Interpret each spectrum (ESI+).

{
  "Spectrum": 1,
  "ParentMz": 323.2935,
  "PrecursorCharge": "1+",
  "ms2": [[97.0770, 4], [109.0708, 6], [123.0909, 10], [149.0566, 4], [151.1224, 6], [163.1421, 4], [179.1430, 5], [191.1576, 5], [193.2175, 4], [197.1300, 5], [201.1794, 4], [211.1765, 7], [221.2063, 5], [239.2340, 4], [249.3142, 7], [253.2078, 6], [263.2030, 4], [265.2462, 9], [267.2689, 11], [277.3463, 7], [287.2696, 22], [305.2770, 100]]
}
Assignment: Tentative composition C21H39O2+. Some main peaks are unassigned, so the spectrum may be mixed. Retention 19.7 min.

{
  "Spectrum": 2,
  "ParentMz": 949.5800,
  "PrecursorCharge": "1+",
  "ms2": [[251.0462, 4, "C12H12O4P+"], [255.2312, 10, "C16H31O2+"], [256.2346, 7], [257.2378, 2], [307.1086, 20, "C16H20O4P+"], [363.1714, 100], [419.2337, 33], [475.2951, 6]]
}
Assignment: Tentative composition C56H87O8P2+. (p = 0.76). Retention 19.0 min.
Possible structures for C28H43O4P [2M+H]+ (probability): bis(2,4-ditert-butylphenyl) hydrogen phosphate, CC(C)(C)c1ccc(OP(=O)(O)Oc2ccc(C(C)(C)C)cc2C(C)(C)C)c(C(C)(C)C)c1 0.30; bis(2,6-ditert-butylphenyl) hydrogen phosphate, CC(C)(C)c1cccc(C(C)(C)C)c1OP(=O)(O)Oc1c(C(C)(C)C)cccc1C(C)(C)C 0.06; bis(2,3-ditert-butylphenyl) hydrogen phosphate, CC(C)(C)c1cccc(OP(=O)(O)Oc2cccc(C(C)(C)C)c2C(C)(C)C)c1C(C)(C)C 0.03; something else 0.61

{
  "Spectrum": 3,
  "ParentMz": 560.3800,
  "ms2": [[103.0389, 100, "C4H7O3+"], [121.0647, 17, "C8H9O+"], [133.0857, 6, "C6H13O3+"], [147.0650, 6, "C6H11O4+"], [147.0802, 4, "C10H11O+"], [165.0908, 14, "C10H13O2+"], [209.1167, 4], [235.1171, 2], [247.2051, 16, "C17H27O+"], [291.2314, 16, "C19H31O2+"]]
}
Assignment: Tentatively CCCCCCCCCc1ccc(OCCOCCOCCOCCOCCOCCOCC(=O)O)cc1 or a related isomer (C29H50O9, [M+NH4]+). (p = 0.50). Retention 19.7 min.
Possible structures for C29H50O9 [M+NH4]+ (probability): CCCCCCCCCc1ccc(OCCOCCOCCOCCOCCOCCOCC(=O)O)cc1 0.20; CCC(C)CCC(CC)c1ccc(OCCOCCOCCOCCOCCOCCOCC(=O)O)cc1 0.06; something else 0.74

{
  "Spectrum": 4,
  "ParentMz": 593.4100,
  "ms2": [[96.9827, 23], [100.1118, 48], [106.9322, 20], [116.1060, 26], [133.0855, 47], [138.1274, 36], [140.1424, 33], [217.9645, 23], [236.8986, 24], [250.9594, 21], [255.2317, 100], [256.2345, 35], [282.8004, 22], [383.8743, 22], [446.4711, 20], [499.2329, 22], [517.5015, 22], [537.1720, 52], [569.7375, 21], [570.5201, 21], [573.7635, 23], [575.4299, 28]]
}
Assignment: Low-mass fragments fit 140.1424 C9H18N+, 138.1274 C9H16N+, 100.1118 C6H14N+. Formula: undetermined. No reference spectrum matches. Retention 19.2 min.

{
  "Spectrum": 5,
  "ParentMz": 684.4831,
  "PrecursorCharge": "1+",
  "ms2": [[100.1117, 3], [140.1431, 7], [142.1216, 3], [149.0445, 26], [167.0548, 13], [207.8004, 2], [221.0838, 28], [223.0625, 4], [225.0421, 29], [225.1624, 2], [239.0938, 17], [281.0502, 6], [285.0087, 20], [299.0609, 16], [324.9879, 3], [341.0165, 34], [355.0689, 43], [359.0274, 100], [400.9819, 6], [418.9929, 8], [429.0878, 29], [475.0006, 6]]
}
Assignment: Reads as siloxane background ion. (p = 0.95). Retention 19.0 min.

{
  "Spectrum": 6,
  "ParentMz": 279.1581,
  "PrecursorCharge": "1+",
  "ms2": [[95.0850, 5, "C7H11+"], [109.1009, 5, "C8H13+"], [121.1007, 4], [123.1163, 4], [135.1167, 2], [137.1323, 3], [140.1430, 4], [149.0228, 100, "C8H5O3+"], [149.1322, 2], [153.0915, 2], [153.1268, 2], [163.1475, 2], [167.1053, 2], [177.1278, 2], [209.1526, 2], [214.1672, 7], [261.2198, 6]]
}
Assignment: Likely formula C16H22O4 ([M+H]+, ion C16H23O4+). Likely class: Benzene and substituted derivatives. (p = 1.00). Retention 20.3 min.
Possible structures for C16H22O4 [M+H]+ (probability): Dibutyl phthalate, CCCCOC(=O)c1ccccc1C(=O)OCCCC 0.27; Diisobutyl phthalate, CC(C)COC(=O)c1ccccc1C(=O)OCC(C)C 0.12; Octyl hydrogen phthalate, CCCCCCCCOC(=O)c1ccccc1C(=O)O 0.08; MEHP, CCCCC(CC)COC(=O)c1ccccc1C(=O)O 0.08; di-sec-butyl phthalate, CCC(C)OC(=O)c1ccccc1C(=O)OC(C)CC 0.04; something else 0.41

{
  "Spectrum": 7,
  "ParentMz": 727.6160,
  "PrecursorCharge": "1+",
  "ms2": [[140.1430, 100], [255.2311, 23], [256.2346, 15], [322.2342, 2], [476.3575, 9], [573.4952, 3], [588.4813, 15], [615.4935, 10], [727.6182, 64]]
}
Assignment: Low-mass fragments fit 140.1430 C9H18N+. Candidate ion formulas, none certain: C42H83N2O7+ (89% of fragment height). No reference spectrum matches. Retention 19.7 min.

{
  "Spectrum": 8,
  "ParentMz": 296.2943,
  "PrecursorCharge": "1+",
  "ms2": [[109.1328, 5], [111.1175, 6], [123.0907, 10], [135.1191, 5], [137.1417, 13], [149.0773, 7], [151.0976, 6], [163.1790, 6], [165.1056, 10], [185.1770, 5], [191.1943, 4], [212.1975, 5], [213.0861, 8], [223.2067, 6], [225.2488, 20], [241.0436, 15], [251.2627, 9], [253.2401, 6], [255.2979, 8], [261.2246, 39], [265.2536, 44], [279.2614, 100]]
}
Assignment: The ion is C19H38NO+. A better scan would help confirm this. Some main peaks are unassigned, so the spectrum may be mixed. Retention 19.6 min.

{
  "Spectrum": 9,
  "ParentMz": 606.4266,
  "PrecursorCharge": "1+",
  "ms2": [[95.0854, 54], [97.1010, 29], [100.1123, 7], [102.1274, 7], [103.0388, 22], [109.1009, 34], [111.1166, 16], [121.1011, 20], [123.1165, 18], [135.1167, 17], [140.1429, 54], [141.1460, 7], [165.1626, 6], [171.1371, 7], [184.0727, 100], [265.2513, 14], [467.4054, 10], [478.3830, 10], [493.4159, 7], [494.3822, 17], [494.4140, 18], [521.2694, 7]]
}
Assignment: Low-mass fragments fit 165.1626 C12H21+, 140.1429 C9H18N+, 135.1167 C10H15+, 123.1165 C9H15+, 121.1011 C9H13+, 111.1166 C8H15+, 109.1009 C8H13+, 103.0388 C4H7O3+, 102.1274 C6H16N+, 100.1123 C6H14N+, 97.1010 C7H13+, 95.0854 C7H11+. Formula: undetermined. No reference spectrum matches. Retention 19.4 min.

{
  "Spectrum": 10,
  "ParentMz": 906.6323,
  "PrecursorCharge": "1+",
  "ms2": [[133.0857, 12, "C6H13O3+"], [255.2313, 100, "C16H31O2+"]]
}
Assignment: Tentatively CCCCCCCCCCCCCC(=O)OCCOCCOCCOCCOCCOCCOCCOCCOCCOCCOCCOCCOCCOCCOCCO or a related isomer (C44H88O17, [M+NH4]+). (p = 0.51). Retention 19.2 min.
Possible structures for C44H88O17 [M+NH4]+ (probability): CCCCCCCCCCCCCC(=O)OCCOCCOCCOCCOCCOCCOCCOCCOCCOCCOCCOCCOCCOCCOCCO 0.51; something else 0.49

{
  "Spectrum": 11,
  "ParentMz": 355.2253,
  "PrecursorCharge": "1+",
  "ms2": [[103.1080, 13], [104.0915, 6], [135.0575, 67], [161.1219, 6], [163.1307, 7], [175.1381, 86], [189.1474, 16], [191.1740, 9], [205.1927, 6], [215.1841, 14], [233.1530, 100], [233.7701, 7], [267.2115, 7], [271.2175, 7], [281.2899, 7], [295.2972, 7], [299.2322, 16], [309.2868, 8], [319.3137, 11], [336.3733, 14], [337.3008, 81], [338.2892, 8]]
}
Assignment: Tentative composition C23H31O3+. Some main peaks are unassigned, so the spectrum may be mixed. Retention 20.3 min.

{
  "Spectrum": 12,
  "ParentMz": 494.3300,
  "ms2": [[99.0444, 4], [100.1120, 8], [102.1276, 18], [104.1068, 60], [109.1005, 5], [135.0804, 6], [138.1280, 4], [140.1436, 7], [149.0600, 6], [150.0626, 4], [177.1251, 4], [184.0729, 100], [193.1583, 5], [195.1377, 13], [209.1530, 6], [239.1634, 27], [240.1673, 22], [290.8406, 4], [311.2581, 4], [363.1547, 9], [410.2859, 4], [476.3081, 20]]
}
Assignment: Low-mass fragments fit 140.1436 C9H18N+, 135.0804 C9H11O+, 104.1068 C5H14NO+, 102.1276 C6H16N+, 100.1120 C6H14N+. Possible markers: 104.1068 (choline). Formula: undetermined. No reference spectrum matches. Retention 19.0 min.

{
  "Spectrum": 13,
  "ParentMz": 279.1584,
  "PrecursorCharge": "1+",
  "ms2": [[95.0853, 5, "C7H11+"], [97.1011, 2], [107.0852, 3], [109.1009, 6, "C8H13+"], [110.0962, 3], [121.1005, 4], [123.1168, 4, "C9H15+"], [137.1317, 3], [138.0908, 6], [139.0934, 2], [149.0229, 100, "C8H5O3+"], [153.0910, 2], [163.1467, 2], [177.1624, 2], [261.2217, 5]]
}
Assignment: Likely formula C16H22O4 ([M+H]+, ion C16H23O4+). (p = 0.95). Retention 19.3 min.
Possible structures for C16H22O4 [M+H]+ (probability): Dibutyl phthalate, CCCCOC(=O)c1ccccc1C(=O)OCCCC 0.30; Diisobutyl phthalate, CC(C)COC(=O)c1ccccc1C(=O)OCC(C)C 0.07; MEHP, CCCCC(CC)COC(=O)c1ccccc1C(=O)O 0.05; something else 0.58

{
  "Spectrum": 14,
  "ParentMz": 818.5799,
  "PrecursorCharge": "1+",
  "ms2": [[133.0856, 12, "C6H13O3+"], [177.1117, 2], [255.2313, 100, "C16H31O2+"]]
}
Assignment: Likely CCCCCCCCCCCCCC(=O)OCCOCCOCCOCCOCCOCCOCCOCCOCCOCCOCCOCCOCCO or a close isomer (C40H80O15, [M+NH4]+). Likely class: Fatty Acyls. (p = 0.77). Retention 19.5 min.
Possible structures for C40H80O15 [M+NH4]+ (probability): CCCCCCCCCCCCCC(=O)OCCOCCOCCOCCOCCOCCOCCOCCOCCOCCOCCOCCOCCO 0.77; something else 0.23

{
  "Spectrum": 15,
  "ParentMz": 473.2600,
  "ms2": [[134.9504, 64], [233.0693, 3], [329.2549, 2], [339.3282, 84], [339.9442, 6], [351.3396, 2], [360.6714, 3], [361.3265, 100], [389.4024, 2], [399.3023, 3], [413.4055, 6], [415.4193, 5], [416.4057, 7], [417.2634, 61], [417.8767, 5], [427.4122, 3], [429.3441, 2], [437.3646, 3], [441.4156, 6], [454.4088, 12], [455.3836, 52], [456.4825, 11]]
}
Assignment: The ion is C22H43NaO7P+. A better scan would help confirm this. Some main peaks are unassigned, so the spectrum may be mixed. Retention 19.0 min.

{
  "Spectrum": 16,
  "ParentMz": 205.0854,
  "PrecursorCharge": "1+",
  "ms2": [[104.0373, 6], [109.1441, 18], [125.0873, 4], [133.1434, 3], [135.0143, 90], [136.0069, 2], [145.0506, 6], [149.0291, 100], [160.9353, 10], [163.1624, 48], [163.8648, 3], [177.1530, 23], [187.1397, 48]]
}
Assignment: The ion is C12H13O3+. A better scan would help confirm this. Some main peaks are unassigned, so the spectrum may be mixed. Retention 20.0 min.

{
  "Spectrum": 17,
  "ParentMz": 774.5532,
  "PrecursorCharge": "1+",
  "ms2": [[133.0856, 10, "C6H13O3+"], [255.2311, 100, "C16H31O2+"]]
}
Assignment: Tentatively CCCCCCCCCCCCCC(=O)OCCOCCOCCOCCOCCOCCOCCOCCOCCOCCOCCOCCO or a related isomer (C38H76O14, [M+NH4]+). (p = 0.51). Retention 19.7 min.
Possible structures for C38H76O14 [M+NH4]+ (probability): CCCCCCCCCCCCCC(=O)OCCOCCOCCOCCOCCOCCOCCOCCOCCOCCOCCOCCO 0.51; something else 0.49

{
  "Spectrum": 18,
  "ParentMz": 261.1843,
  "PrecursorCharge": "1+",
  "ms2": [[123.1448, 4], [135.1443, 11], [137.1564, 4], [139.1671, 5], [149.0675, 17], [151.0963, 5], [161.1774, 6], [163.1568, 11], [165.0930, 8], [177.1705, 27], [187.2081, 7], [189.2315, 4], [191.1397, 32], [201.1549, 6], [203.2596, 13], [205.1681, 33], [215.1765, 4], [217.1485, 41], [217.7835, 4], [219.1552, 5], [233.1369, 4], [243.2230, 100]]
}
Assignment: The ion is C17H25O2+. A better scan would help confirm this. Some main peaks are unassigned, so the spectrum may be mixed. Retention 19.8 min.

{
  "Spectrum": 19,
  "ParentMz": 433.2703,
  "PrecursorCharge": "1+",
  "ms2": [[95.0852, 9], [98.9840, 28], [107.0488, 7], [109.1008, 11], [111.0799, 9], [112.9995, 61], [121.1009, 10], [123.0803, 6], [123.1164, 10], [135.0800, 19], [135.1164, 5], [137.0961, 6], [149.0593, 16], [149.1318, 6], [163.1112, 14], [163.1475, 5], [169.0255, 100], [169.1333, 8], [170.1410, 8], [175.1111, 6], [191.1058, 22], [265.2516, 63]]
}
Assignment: Low-mass fragments fit 163.1475 C12H19+, 149.1318 C11H17+, 137.0961 C9H13O+, 135.1164 C10H15+, 123.1164 C9H15+, 121.1009 C9H13+, 109.1008 C8H13+, 95.0852 C7H11+. Formula: undetermined. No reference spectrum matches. Retention 19.6 min.

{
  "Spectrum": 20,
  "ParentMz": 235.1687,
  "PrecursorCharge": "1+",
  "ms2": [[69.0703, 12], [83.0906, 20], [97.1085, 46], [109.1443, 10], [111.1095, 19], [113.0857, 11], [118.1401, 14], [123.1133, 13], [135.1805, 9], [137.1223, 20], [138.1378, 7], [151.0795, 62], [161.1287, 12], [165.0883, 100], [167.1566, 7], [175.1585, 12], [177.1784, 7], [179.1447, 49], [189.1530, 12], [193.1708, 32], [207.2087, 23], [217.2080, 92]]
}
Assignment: The ion is C15H23O2+. A better scan would help confirm this. Some main peaks are unassigned, so the spectrum may be mixed. Retention 19.8 min.

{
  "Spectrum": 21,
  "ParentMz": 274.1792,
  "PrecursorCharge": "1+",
  "ms2": [[161.0955, 1, "C11H13O+"], [175.1113, 2, "C12H15O+ loss of C5H9NO"], [176.1145, 1], [189.1269, 2, "C13H17O+ loss of C4H7NO"], [190.1304, 1], [203.1426, 2, "C14H19O+ loss of C3H5NO"], [204.1460, 2], [217.1584, 3, "C15H21O+ loss of C2H3NO"], [218.1619, 2], [231.1741, 1, "C16H23O+ loss of HNCO"], [232.1682, 5, "C15H22NO+ loss of C2H2O"], [274.1796, 100, "precursor"]]
}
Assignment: Likely formula C17H23NO2 ([M+H]+, ion C17H24NO2+). (p = 0.71). Retention 19.6 min.

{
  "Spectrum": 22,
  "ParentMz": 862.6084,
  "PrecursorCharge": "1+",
  "ms2": [[133.0856, 10, "C6H13O3+"], [255.2312, 100, "C16H31O2+"]]
}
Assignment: Likely CCCCCCCCCCCCCC(=O)OCCOCCOCCOCCOCCOCCOCCOCCOCCOCCOCCOCCOCCOCCO or a close isomer (C42H84O16, [M+NH4]+). (p = 0.76). Retention 19.4 min.
Possible structures for C42H84O16 [M+NH4]+ (probability): CCCCCCCCCCCCCC(=O)OCCOCCOCCOCCOCCOCCOCCOCCOCCOCCOCCOCCOCCOCCO 0.76; something else 0.24

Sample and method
Source: Homo sapiens
Acquired on: LTQ Orbitrap Velos
Study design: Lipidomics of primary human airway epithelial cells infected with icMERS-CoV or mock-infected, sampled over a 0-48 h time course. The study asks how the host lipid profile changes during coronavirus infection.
Sample: time: 0 h; method: lipidomics LC-MS/MS positive mode, HSS T3 column, LTQ Orbitrap Velos; material: primary human airway epithelial cells; treatment: mock infection
Project: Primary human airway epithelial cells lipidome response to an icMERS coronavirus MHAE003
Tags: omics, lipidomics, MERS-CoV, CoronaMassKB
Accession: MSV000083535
